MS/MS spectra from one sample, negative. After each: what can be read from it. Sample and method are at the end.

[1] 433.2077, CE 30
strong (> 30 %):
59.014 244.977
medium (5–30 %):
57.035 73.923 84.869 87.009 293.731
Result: Tentative composition C20H33O10-. A better scan would help confirm this. (p = 0.85) The spectrum may be mixed. Retention time: 19.1 min.
Assigned peaks: 57.035 C3H5O-; 59.014 C2H3O2-; 87.009 C3H3O3-

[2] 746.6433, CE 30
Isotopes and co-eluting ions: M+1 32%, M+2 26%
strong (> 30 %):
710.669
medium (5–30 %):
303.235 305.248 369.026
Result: Likely the lipid Cer 44:0;O4 (C44H89NO5, [M+Cl]-). A better scan would help confirm this. (p = 0.79). Retention time: 19.1 min.
Assigned peaks: 710.669 C44H88NO5-

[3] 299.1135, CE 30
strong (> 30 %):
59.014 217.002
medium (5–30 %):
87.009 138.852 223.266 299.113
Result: Tentative composition C14H19O7-. A better scan would help confirm this. The spectrum may be mixed. Retention time: 19.1 min.

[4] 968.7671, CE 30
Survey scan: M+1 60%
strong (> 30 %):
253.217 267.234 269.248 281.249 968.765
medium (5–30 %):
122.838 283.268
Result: Tentative composition C56H107NO9P-. (p = 0.71). Retention time: 19.1 min.
Assigned peaks: 253.217 C16H29O2-; 267.234 C17H31O2-; 269.248 C17H33O2-; 281.249 C18H33O2-; 968.765 C56H107NO9P- (precursor)

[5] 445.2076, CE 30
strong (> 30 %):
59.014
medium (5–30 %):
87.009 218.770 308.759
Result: Tentative composition C21H33O10-. Another ion of the same compound would help confirm this. (p = 0.81) The spectrum may be mixed. Retention time: 19.1 min.
Assigned peaks: 59.014 C2H3O2-; 87.009 C3H3O3-

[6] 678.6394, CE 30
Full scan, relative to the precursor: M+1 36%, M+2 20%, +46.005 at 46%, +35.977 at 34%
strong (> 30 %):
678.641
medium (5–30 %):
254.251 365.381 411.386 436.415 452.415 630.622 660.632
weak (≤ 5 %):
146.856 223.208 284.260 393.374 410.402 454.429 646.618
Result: C43H84NO4-; most likely C43H85NO4 as [M-H]-. No structure assigned. Retention time: 19.1 min.

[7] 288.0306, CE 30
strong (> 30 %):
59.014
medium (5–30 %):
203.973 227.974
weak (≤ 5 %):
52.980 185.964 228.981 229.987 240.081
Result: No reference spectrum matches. Ranked ion formulas (unconfirmed): C11H12Cl2N3O2-, score 0.09. The spectrum may be mixed. Retention time: 19.1 min.

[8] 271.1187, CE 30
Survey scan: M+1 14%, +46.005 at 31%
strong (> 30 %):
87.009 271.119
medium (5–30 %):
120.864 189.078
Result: Ion formula C13H19O6-; adduct and structure open. A better scan would help confirm this. Retention time: 19.1 min.

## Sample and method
Sample origin: Caenorhabditis elegans
Mass spectrometer: Thermo Orbitrap ID-X Tribrid
Study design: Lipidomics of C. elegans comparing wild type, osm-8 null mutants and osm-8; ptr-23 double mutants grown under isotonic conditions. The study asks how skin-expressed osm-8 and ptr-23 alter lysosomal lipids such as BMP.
Material: whole worms (day 1 adults)
Medium: NGM plates with OP50, 51 mM NaCl
Genotype: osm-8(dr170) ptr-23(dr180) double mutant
Time: day 1 adult
Method: negative mode lipidomics, C18
Study: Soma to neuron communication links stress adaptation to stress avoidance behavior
